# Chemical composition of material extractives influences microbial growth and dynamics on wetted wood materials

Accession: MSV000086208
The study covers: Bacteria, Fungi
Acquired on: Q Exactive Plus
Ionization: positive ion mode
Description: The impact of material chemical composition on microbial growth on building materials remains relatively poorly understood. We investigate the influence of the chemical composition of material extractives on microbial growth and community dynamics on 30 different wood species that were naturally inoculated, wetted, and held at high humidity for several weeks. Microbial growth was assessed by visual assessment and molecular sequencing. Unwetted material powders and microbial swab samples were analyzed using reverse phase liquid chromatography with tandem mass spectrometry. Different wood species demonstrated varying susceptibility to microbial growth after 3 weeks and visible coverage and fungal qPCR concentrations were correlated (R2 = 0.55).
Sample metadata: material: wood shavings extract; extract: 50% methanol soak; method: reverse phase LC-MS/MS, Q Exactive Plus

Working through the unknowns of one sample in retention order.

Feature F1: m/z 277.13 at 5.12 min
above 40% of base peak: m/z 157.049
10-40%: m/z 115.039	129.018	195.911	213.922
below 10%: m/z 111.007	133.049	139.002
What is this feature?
Low-mass fragments fit 115.039 C5H7O3+.

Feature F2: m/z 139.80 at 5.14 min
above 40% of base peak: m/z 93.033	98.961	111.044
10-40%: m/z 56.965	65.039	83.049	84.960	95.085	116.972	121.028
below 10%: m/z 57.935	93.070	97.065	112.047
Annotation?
Unassigned.

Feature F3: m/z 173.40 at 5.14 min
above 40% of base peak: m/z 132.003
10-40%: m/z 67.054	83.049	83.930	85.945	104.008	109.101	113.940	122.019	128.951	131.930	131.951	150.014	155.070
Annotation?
No confident match or formula.

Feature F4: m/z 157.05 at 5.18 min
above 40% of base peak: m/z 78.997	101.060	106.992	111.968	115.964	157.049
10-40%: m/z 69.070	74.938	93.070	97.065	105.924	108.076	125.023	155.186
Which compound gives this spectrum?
Low-mass fragments fit 69.070 C5H9+.

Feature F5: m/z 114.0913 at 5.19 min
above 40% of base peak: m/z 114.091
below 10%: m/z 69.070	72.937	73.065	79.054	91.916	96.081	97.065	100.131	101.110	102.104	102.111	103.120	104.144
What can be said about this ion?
Low-mass fragments fit 96.081 C6H10N+, 69.070 C5H9+.

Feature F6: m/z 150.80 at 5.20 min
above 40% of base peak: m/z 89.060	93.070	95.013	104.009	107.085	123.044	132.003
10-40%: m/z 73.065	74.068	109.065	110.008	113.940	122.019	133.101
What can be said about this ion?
Unassigned.

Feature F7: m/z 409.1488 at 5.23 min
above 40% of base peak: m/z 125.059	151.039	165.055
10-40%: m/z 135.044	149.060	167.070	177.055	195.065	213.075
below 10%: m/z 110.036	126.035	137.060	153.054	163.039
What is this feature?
Unknown.

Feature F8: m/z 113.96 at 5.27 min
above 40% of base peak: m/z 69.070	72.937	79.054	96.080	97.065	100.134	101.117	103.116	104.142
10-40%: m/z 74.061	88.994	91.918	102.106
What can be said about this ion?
No annotation.
